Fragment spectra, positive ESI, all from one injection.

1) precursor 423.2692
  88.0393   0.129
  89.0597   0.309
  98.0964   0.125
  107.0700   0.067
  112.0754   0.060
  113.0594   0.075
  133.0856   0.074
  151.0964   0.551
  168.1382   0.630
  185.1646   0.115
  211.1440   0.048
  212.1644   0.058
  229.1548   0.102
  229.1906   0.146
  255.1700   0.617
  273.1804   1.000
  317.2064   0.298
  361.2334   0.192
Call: Tentative formulas, best first: C19H39N2O8+ 0.57. If C19H39N2O8+: assigned ions: 361.2334 C17H33N2O6+, 317.2064 C15H29N2O5+, 273.1804 C13H25N2O4+, 229.1906 C12H25N2O2+, 229.1548 C11H21N2O3+, 212.1644 C12H22NO2+, 211.1440 C11H19N2O2+, 185.1646 C10H21N2O+, 168.1382 C10H18NO+, 151.0964 C6H15O4+, 133.0856 C6H13O3+, 113.0594 C6H9O2+, 112.0754 C6H10NO+, 107.0700 C4H11O3+, 98.0964 C6H12N+, 89.0597 C4H9O2+, 88.0393 C3H6NO2+. Retention time: 2.9 min.

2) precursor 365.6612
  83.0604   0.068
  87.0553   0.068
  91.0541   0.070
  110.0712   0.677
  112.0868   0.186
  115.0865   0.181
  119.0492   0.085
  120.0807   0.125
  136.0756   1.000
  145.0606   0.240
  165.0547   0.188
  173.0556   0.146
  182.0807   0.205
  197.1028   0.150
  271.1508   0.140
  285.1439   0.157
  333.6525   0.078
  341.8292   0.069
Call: By mass alone: 145.0606 C5H9N2O3+, 136.0756 C8H10NO+, 120.0807 C8H10N+, 115.0865 C5H11N2O+, 112.0868 C5H10N3+, 110.0712 C5H8N3+, 91.0541 C7H7+, 87.0553 C3H7N2O+, 83.0604 C4H7N2+. Retention time: 1.5 min.

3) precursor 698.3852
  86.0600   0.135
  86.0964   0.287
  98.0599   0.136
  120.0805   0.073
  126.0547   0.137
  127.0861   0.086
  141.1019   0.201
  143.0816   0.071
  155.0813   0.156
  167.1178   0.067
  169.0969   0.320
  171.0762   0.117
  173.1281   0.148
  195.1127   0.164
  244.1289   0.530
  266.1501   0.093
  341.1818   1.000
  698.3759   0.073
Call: By mass alone: 173.1281 C8H17N2O2+, 171.0762 C7H11N2O3+, 169.0969 C8H13N2O2+, 167.1178 C9H15N2O+, 155.0813 C7H11N2O2+, 143.0816 C6H11N2O2+, 141.1019 C7H13N2O+, 126.0547 C6H8NO2+, 120.0805 C8H10N+, 98.0599 C5H8NO+, 86.0964 C5H12N+, 86.0600 C4H8NO+. Retention time: 2.4 min.

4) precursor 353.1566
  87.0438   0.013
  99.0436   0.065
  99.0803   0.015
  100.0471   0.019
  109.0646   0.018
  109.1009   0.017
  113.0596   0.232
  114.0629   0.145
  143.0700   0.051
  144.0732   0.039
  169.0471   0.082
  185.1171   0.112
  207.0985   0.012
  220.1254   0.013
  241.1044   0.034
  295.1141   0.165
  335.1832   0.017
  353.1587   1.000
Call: By mass alone: 143.0700 C7H11O3+, 113.0596 C6H9O2+, 109.1009 C8H13+, 109.0646 C7H9O+, 99.0803 C6H11O+, 87.0438 C4H7O2+. Retention time: 3.0 min.

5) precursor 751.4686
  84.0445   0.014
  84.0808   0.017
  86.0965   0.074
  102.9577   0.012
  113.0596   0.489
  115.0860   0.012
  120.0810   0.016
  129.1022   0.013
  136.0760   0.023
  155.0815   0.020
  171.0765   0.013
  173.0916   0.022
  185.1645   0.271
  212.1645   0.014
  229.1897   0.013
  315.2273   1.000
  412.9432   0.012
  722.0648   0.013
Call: By mass alone: 113.0596 C6H9O2+, 86.0965 C5H12N+. Retention time: 2.8 min.

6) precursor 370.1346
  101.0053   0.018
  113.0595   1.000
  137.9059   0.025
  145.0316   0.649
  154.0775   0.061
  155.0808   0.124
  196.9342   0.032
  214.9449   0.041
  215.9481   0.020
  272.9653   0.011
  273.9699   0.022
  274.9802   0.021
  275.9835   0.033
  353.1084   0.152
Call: Mass differences fit NH3 to 353.1084. By mass alone: 113.0595 C6H9O2+. Tentative formulas, best first: C17H25ClN3O2S+ 0.15. Retention time: 4.0 min.

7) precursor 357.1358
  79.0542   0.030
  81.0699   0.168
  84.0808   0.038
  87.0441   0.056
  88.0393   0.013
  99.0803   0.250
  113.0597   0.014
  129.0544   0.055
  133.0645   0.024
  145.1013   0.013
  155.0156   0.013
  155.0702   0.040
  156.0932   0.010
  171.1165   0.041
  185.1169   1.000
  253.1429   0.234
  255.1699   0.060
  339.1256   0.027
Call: Ion C17H25O6S+, likely [M+H]+ of C17H24O6S; structure open. Retention time: 4.4 min.
Chance of each structure for C17H24O6S [M+H]+: Cc1ccc(S(=O)(=O)OCC2(CO)CCC3(CC2)OCCO3)cc1 (0.34) | CC(=O)C1(C)C(C)OC(C)(COS(=O)(=O)c2ccc(C)cc2)C1O (0.12) | Cc1ccc(S(=O)(=O)OCC2CC(O)CC3(CCCCO3)O2)cc1 (0.08) | CCOC(=O)C(C=O)(CC)CCCOS(=O)(=O)c1ccc(C)cc1 (0.05) | CCCCCC(OS(=O)(=O)c1ccc(C)cc1)=C(OC)C(=O)OC (0.03) | not listed (0.38)
Peak formulas, by exact mass: 81.0699 C6H9+ | 87.0441 C4H7O2+ | 99.0803 C6H11O+ | 129.0544 C6H9O3+ | 171.1165 C13H15+ | 185.1169 C10H17O3+ | 253.1429 C14H21O4+

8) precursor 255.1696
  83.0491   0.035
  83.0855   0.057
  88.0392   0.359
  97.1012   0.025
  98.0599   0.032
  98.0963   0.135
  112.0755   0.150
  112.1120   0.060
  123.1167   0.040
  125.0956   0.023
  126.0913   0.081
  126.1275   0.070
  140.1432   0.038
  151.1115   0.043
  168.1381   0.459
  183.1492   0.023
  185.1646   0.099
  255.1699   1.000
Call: Ion C13H23N2O3+, likely [M+H]+ of C13H22N2O3; structure open. Retention time: 4.7 min.
Peak formulas, by exact mass: 83.0491 C5H7O+ | 83.0855 C6H11+ | 88.0392 C3H6NO2+ | 97.1012 C7H13+ | 98.0599 C5H8NO+ | 98.0963 C6H12N+ | 112.0755 C6H10NO+ | 112.1120 C7H14N+ | 123.1167 C9H15+ | 125.0956 C8H13O+ | 126.0913 C7H12NO+ | 126.1275 C8H16N+ | 140.1432 C9H18N+ | 151.1115 C10H15O+ | 168.1381 C10H18NO+ loss of C3H5NO2 | 183.1492 C10H19N2O+ loss of C3H4O2 | 185.1646 C10H21N2O+ loss of C3H2O2 | 255.1699 C13H23N2O3+ precursor

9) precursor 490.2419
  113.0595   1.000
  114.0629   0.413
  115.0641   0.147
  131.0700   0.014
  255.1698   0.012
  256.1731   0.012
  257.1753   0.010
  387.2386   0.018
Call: Best ion formula, uncertain: C26H36NO8+. Retention time: 4.8 min.
Peak formulas, by exact mass: 113.0595 C6H9O2+

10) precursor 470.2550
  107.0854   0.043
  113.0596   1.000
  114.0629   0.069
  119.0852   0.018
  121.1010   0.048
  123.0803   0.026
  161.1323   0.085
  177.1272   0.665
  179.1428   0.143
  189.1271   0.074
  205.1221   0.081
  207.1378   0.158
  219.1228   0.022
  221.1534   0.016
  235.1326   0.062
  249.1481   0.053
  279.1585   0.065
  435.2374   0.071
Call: Best ion formula, uncertain: C27H36NO6+. This ion alone may not settle the call. Retention time: 4.9 min.
Peak formulas, by exact mass: 107.0854 C8H11+ | 113.0596 C6H9O2+ | 121.1010 C9H13+ | 161.1323 C12H17+ | 177.1272 C12H17O+ | 179.1428 C12H19O+ | 189.1271 C13H17O+ | 205.1221 C13H17O2+ | 207.1378 C13H19O2+ | 235.1326 C14H19O3+ | 249.1481 C15H21O3+ | 279.1585 C16H23O4+

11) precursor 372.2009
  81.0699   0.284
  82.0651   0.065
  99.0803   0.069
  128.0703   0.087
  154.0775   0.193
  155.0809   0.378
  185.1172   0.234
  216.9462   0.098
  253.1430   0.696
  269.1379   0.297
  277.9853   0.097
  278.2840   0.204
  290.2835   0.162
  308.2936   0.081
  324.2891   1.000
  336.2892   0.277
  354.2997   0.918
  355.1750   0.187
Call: Mass differences fit NH3 to 355.1750. By mass alone: 128.0703 C6H10NO2+, 99.0803 C6H11O+, 82.0651 C5H8N+, 81.0699 C6H9+. Retention time: 4.9 min.

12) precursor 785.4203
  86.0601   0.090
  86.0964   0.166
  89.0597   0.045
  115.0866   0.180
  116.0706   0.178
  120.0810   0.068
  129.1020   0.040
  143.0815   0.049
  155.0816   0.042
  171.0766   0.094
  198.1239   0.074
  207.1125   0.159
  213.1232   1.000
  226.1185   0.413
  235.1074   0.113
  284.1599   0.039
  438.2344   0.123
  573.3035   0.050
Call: By mass alone: 120.0810 C8H10N+, 116.0706 C5H10NO2+, 115.0866 C5H11N2O+, 86.0964 C5H12N+, 86.0601 C4H8NO+. Retention time: 2.5 min.

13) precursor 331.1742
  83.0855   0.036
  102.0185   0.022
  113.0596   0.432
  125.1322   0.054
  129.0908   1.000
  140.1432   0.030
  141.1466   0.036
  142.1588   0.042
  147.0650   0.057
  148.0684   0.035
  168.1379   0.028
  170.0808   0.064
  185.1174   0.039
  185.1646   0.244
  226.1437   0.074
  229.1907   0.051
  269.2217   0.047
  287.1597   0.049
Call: By mass alone: 170.0808 C8H12NO3+, 129.0908 C7H13O2+, 125.1322 C9H17+, 113.0596 C6H9O2+. Retention time: 3.0 min.

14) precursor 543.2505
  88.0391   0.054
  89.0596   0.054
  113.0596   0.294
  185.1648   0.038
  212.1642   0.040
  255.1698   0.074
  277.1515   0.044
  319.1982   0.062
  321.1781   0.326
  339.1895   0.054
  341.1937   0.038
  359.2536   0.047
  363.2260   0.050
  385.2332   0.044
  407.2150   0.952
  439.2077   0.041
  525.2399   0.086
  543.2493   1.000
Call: By mass alone: 113.0596 C6H9O2+, 89.0596 C4H9O2+, 88.0391 C3H6NO2+. Tentative formulas, best first: C20H39N4O13+ 0.09. Retention time: 3.6 min.

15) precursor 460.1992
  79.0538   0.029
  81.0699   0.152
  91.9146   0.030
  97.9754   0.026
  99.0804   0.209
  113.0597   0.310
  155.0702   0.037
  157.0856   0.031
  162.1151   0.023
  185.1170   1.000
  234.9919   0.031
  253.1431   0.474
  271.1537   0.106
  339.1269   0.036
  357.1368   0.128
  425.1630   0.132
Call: Mass differences fit H2O + NH3 to 425.1630. By mass alone: 113.0597 C6H9O2+, 99.0804 C6H11O+, 81.0699 C6H9+. Tentative formulas, best first: C21H34NO8S+ 0.40. Retention time: 4.8 min.

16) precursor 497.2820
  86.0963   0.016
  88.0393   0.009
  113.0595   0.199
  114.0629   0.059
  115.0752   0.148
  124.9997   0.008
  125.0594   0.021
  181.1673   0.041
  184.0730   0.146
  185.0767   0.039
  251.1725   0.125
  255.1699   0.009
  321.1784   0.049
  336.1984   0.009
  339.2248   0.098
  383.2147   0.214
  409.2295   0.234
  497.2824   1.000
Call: By mass alone: 125.0594 C7H9O2+, 115.0752 C6H11O2+, 113.0595 C6H9O2+, 86.0963 C5H12N+. Retention time: 4.9 min.

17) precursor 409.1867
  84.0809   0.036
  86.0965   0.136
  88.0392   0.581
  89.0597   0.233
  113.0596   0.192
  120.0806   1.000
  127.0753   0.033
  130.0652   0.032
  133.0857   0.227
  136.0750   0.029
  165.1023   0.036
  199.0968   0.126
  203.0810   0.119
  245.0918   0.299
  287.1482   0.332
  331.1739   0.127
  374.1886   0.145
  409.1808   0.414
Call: Ion C22H25N4O4+, likely [M+H]+ of C22H24N4O4; structure open. A better scan would help confirm this. Retention time: 2.7 min.
Chance of each structure for C22H24N4O4 [M+H]+: NC(=O)C(Cc1ccccc1)NC(=O)CC1NC(=O)C(Cc2ccccc2)NC1=O (0.45) | not listed (0.55)
Peak formulas, by exact mass: 86.0965 C5H12N+ | 88.0392 C3H6NO2+ | 113.0596 C6H9O2+ | 120.0806 C8H10N+ | 203.0810 C11H11N2O2+ | 245.0918 C13H13N2O3+

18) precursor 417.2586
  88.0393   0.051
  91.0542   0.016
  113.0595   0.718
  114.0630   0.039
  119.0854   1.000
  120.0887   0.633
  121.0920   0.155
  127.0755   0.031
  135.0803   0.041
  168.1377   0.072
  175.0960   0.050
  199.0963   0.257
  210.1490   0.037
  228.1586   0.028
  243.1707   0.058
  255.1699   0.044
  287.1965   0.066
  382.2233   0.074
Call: By mass alone: 119.0854 C9H11+, 113.0595 C6H9O2+, 88.0393 C3H6NO2+. Tentative formulas, best first: C20H37N2O7+ 0.41. Retention time: 4.3 min.

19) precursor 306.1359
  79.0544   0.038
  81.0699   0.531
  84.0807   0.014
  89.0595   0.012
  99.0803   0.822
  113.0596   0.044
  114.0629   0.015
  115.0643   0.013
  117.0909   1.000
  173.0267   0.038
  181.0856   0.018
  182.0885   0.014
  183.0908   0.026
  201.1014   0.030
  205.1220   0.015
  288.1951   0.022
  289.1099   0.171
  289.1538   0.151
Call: Best ion formula, uncertain: C17H21KN3+. This ion alone may not settle the call. Retention time: 3.3 min.

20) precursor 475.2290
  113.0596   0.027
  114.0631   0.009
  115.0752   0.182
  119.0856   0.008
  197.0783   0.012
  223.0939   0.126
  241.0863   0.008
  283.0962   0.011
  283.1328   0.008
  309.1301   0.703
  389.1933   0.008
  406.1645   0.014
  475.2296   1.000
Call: Best ion formula, uncertain: C24H36NaO8+. Retention time: 4.9 min.
Peak formulas, by exact mass: 115.0752 C6H11O2+ | 223.0939 C10H16NaO4+ | 309.1301 C14H22NaO6+ | 475.2296 C24H36NaO8+ precursor

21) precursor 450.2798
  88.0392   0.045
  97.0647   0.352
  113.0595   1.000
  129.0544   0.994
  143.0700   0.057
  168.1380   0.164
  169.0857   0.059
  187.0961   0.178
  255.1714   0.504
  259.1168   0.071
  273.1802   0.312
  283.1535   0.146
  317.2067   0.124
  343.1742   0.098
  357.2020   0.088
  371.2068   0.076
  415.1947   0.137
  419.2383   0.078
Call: Best ion formula, uncertain: C20H40N3O8+. This ion alone may not settle the call. Retention time: 3.4 min.
Peak formulas, by exact mass: 88.0392 C3H6NO2+ | 97.0647 C6H9O+ | 113.0595 C6H9O2+ | 129.0544 C6H9O3+ | 143.0700 C7H11O3+ | 168.1380 C10H18NO+ | 169.0857 C9H13O3+ | 187.0961 C9H15O4+ | 259.1168 C12H19O6+ | 273.1802 C13H25N2O4+ | 317.2067 C15H29N2O5+ | 343.1742 C17H27O7+ | 357.2020 C17H29N2O6+ loss of C3H11NO2 | 371.2068 C19H31O7+ loss of CH9N3O | 419.2383 C19H35N2O8+ loss of CH5N

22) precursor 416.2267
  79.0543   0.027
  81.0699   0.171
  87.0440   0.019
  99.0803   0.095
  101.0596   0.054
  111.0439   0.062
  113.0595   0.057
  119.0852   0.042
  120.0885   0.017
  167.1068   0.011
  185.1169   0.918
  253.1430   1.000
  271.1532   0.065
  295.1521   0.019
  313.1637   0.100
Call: Best ion formula, uncertain: C20H34NO8+. Retention time: 4.3 min.
Peak formulas, by exact mass: 81.0699 C6H9+ | 99.0803 C6H11O+ | 101.0596 C5H9O2+ | 111.0439 C6H7O2+ | 113.0595 C6H9O2+ | 119.0852 C9H11+ | 185.1169 C10H17O3+ | 253.1430 C14H21O4+ | 271.1532 C14H23O5+ | 313.1637 C16H25O6+

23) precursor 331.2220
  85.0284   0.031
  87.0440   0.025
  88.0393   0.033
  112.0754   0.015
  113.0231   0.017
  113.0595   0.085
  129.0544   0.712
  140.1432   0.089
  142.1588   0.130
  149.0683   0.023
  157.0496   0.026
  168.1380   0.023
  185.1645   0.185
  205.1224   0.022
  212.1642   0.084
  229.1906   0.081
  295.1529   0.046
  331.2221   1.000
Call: Best ion formula, uncertain: C16H31N2O5+. Retention time: 2.4 min.
Peak formulas, by exact mass: 85.0284 C4H5O2+ | 88.0393 C3H6NO2+ | 113.0595 C6H9O2+ | 129.0544 C6H9O3+ | 140.1432 C9H18N+ | 142.1588 C9H20N+ | 185.1645 C10H21N2O+ | 212.1642 C12H22NO2+ | 229.1906 C12H25N2O2+ | 331.2221 C16H31N2O5+ precursor

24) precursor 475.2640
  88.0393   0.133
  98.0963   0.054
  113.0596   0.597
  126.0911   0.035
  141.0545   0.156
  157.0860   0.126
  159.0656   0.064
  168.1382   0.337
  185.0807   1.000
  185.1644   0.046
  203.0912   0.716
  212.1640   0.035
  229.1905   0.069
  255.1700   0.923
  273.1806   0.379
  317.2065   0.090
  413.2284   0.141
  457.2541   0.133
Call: Best ion formula, uncertain: C22H39N2O9+. Retention time: 3.6 min.
Peak formulas, by exact mass: 88.0393 C3H6NO2+ | 98.0963 C6H12N+ | 113.0596 C6H9O2+ | 141.0545 C7H9O3+ | 157.0860 C8H13O3+ | 159.0656 C7H11O4+ | 168.1382 C10H18NO+ | 185.0807 C9H13O4+ | 185.1644 C10H21N2O+ | 203.0912 C9H15O5+ | 229.1905 C12H25N2O2+ | 255.1700 C13H23N2O3+ | 273.1806 C13H25N2O4+ | 317.2065 C15H29N2O5+ | 413.2284 C20H33N2O7+ loss of C2H6O2 | 457.2541 C22H37N2O8+ loss of H2O

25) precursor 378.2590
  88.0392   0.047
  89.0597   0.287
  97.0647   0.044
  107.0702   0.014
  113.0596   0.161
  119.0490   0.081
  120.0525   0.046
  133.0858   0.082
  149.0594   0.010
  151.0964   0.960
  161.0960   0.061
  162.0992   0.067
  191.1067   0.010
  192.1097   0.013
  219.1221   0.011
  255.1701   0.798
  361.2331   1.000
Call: Mass differences fit NH3 to 361.2331. Tentative formulas, best first: C17H36N3O6+ 0.77. The first would be C17H35N3O6 as [M+H]+. If C17H36N3O6+: fragments: 361.2331 C17H33N2O6+, 161.0960 C11H13O+, 151.0964 C6H15O4+, 133.0858 C6H13O3+, 119.0490 C8H7O+, 113.0596 C6H9O2+, 97.0647 C6H9O+, 89.0597 C4H9O2+, 88.0392 C3H6NO2+. Retention time: 3.4 min.

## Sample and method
Source: Homo sapiens
MS platform: Q Exactive
Preparation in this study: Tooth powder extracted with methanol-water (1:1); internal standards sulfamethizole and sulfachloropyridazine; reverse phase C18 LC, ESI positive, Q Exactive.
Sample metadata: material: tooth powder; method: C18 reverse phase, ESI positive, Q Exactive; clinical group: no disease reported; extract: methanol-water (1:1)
Dataset: phase2 1000 teeth
Tags: Teeth, Stains
